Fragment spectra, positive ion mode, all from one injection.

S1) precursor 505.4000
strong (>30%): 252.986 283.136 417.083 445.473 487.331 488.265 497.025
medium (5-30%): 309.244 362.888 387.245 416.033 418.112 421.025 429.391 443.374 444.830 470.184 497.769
Ion formula probably C30H53N2O4+. This scan alone may not settle the call. Retention 24.6 min.

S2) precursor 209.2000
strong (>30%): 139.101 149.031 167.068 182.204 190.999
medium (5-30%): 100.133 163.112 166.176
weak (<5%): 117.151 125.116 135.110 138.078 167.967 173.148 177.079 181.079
Likely siloxane background ion. This scan alone may not settle the call. (p = 0.91). Retention 24.7 min.

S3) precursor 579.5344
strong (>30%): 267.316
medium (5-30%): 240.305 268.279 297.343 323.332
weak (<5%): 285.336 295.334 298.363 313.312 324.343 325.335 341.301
Composition C37H71O4+; not identified further. This scan alone may not settle the call. Retention 24.0 min.

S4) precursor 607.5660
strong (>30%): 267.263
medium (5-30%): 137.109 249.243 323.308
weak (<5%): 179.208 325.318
Composition C39H75O4+; not identified further. This scan alone may not settle the call. Retention 24.9 min.

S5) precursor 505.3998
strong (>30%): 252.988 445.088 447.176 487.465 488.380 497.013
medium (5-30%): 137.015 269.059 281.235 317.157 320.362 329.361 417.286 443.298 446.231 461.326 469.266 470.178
Ion formula probably C30H53N2O4+. This scan alone may not settle the call. Retention 24.9 min.

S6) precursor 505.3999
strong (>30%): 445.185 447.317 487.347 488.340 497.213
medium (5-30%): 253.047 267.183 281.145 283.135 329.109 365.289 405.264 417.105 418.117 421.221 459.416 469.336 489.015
Ion formula probably C30H53N2O4+. This scan alone may not settle the call. Retention 24.4 min.

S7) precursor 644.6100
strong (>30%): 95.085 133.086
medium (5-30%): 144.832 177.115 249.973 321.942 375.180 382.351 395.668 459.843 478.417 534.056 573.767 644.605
Ion formula probably C39H80NO5+. The selected precursor is its M+2 isotope peak. Retention 25.0 min.

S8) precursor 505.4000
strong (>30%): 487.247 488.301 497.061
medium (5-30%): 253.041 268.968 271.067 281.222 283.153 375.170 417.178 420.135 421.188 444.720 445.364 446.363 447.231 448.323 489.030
Ion formula probably C30H53N2O4+. This scan alone may not settle the call. Retention 24.7 min.

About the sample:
MS platform: LTQ Velos ETD
Study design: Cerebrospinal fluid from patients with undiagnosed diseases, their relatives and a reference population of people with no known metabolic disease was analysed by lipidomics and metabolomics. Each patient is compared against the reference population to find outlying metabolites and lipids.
Run type: pooled QC
Method: LC-MS/MS lipidomics, positive mode
Dataset: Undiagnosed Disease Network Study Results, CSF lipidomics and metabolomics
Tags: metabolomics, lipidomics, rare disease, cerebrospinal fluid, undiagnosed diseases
